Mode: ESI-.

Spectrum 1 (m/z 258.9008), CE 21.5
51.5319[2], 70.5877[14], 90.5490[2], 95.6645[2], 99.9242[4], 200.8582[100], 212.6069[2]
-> Reads as inorganic or metal-containing ion. A better scan would help confirm this. RT 16.0 min.

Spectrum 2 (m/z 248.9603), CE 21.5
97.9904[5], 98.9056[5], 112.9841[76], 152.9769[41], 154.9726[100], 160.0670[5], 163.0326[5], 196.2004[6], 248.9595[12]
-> Reads as inorganic or metal-containing ion. RT 15.9 min.

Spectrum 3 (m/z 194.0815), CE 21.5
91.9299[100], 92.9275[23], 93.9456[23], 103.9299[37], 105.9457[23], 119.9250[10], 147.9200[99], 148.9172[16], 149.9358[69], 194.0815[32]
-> Reads as inorganic or metal-containing ion. The spectrum may be mixed. RT 15.9 min.

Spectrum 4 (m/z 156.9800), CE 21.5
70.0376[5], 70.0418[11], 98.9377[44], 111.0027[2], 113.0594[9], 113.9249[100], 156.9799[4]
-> Reads as inorganic or metal-containing ion. RT 15.9 min.

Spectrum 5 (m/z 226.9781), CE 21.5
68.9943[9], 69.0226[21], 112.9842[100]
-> Reads as inorganic or metal-containing ion. A better scan would help confirm this. RT 15.9 min.

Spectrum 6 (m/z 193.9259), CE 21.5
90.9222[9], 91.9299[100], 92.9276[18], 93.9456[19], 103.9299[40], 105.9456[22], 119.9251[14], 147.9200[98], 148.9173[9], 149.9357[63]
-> Reads as inorganic or metal-containing ion. RT 15.9 min.

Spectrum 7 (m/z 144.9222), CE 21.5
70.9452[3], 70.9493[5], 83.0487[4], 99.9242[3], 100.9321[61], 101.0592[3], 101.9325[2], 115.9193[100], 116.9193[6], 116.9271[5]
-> Reads as inorganic or metal-containing ion. RT 16.0 min.

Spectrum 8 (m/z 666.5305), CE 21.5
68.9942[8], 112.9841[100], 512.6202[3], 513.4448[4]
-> Reads as inorganic or metal-containing ion. RT 16.0 min.

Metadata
Sample origin: Solanum lycopersicum
Instrument: Thermo Q Exactive Plus Orbitrap
Material: roots
Extract: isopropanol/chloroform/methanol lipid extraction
Treatment: hypoxia (48 h waterlogging)
Strain: Moneymaker
Method: C30 reversed phase, negative mode
Sample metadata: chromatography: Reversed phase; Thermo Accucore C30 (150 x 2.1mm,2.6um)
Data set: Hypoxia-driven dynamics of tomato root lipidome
